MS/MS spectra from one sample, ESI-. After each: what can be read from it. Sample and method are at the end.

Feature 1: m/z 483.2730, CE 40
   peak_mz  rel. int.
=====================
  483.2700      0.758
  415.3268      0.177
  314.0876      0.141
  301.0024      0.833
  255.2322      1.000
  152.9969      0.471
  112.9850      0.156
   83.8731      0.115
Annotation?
Tentative composition C22H44O9P-. The spectrum may be mixed. tR 10.8 min.

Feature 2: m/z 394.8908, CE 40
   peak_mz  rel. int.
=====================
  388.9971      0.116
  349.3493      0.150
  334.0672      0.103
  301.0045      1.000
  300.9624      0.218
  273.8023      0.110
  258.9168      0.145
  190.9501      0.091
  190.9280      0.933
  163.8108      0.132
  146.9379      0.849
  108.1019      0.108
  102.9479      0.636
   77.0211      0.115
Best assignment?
Reads as inorganic or metal-containing ion. The spectrum may be mixed. tR 10.7 min.

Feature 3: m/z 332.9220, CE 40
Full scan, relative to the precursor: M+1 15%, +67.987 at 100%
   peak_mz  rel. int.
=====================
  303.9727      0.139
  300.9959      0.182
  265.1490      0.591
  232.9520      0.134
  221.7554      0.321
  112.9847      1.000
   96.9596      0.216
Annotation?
Reads as inorganic or metal-containing ion. tR 10.8 min.

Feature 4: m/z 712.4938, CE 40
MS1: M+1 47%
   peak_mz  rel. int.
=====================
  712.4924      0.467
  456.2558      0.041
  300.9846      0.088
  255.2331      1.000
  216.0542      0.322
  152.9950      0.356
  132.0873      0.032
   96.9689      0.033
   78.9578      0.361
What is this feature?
C39H71NO8P-; most likely C39H72NO8P as [M-H]-. No structure assigned. Likely class: Glycerophospholipids. tR 10.8 min.
Fragment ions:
78.9578 = O3P-
152.9950 = C3H6O5P-
216.0542 = C9H13O4P-•
712.4924 = precursor
Possible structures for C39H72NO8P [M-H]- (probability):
CCC=CCC=CCC=CCCCCCCCC(=O)NCCOP(=O)(O)OCC(O)COC(=O)CCCCCCCCCCCCCCC 0.46
other 0.54

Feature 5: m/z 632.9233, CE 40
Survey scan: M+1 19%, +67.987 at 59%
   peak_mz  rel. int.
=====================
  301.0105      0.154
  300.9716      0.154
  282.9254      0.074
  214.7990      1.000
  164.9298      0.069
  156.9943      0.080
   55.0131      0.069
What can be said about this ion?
Reads as inorganic or metal-containing ion. tR 10.7 min.

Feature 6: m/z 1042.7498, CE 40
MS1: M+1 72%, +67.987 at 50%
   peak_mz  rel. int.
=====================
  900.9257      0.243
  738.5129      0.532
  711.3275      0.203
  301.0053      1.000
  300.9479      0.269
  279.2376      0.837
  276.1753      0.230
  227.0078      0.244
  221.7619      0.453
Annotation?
Tentative composition C61H105NO10P-. tR 10.6 min.

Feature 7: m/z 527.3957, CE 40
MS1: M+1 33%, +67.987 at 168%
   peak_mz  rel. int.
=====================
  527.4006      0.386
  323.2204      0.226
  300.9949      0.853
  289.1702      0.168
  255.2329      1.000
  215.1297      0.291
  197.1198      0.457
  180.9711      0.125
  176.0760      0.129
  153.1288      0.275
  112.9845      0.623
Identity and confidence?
Tentative composition C30H55O7-. tR 10.7 min.

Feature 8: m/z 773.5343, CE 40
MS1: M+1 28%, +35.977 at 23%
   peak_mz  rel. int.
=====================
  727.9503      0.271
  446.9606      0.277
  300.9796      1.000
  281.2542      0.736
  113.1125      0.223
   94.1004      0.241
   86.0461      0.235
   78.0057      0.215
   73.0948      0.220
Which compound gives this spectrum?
Tentative composition C42H78O10P-. A better scan would help confirm this. Some main peaks are unassigned, so the spectrum may be mixed. tR 10.7 min.

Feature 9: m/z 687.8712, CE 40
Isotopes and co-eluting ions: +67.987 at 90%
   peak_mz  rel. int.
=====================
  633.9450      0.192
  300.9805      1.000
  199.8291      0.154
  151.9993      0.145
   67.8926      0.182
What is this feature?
Reads as inorganic or metal-containing ion. tR 10.7 min.

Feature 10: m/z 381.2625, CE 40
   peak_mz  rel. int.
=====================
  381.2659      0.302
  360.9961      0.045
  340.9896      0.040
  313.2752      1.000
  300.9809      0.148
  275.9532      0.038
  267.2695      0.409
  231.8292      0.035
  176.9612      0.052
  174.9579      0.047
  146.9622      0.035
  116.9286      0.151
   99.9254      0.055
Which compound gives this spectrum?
Tentative composition C20H38NaO5-. Another ion of the same compound would help confirm this. The spectrum may be mixed. tR 10.7 min.

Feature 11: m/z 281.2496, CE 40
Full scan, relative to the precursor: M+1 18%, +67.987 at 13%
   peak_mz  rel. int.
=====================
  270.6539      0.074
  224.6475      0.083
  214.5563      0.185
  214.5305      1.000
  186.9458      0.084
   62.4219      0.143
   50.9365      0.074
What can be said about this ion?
Composition C18H33O2-; not identified further. A better scan would help confirm this. Some main peaks are unassigned, so the spectrum may be mixed. tR 10.9 min.

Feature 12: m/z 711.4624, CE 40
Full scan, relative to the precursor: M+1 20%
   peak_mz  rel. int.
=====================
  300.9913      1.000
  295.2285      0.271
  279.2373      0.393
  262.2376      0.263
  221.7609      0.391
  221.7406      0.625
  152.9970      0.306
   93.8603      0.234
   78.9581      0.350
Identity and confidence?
Tentative composition C39H68O9P-. A better scan would help confirm this. tR 10.7 min.

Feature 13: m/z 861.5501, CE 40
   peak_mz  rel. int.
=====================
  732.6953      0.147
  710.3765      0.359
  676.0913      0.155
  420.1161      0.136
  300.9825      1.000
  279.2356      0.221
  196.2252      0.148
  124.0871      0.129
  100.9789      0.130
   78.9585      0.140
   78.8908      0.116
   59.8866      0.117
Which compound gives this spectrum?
Tentative composition C45H82O13P-. The spectrum may be mixed. tR 10.8 min.

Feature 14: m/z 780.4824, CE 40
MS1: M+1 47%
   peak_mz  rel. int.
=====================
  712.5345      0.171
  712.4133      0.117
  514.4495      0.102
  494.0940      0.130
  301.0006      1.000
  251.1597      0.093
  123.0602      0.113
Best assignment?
Tentative composition C42H71NO10P-. tR 10.6 min.

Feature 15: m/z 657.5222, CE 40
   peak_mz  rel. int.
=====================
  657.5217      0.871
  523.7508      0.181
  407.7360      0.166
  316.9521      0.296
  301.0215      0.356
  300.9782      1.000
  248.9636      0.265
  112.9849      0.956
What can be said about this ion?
Reads as inorganic or metal-containing ion. The spectrum may be mixed. tR 10.7 min.

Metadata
Sample origin: Triticum aestivum
Acquired on: Thermo Q Exactive HF-X Orbitrap
Preparation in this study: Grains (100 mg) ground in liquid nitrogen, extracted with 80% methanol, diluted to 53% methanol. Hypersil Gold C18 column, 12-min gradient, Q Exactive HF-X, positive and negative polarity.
Run details: material: grain; method: negative polarity, C18; strain: Zhoumai 22; extract: 80% methanol; sample source: wheat grains
Title: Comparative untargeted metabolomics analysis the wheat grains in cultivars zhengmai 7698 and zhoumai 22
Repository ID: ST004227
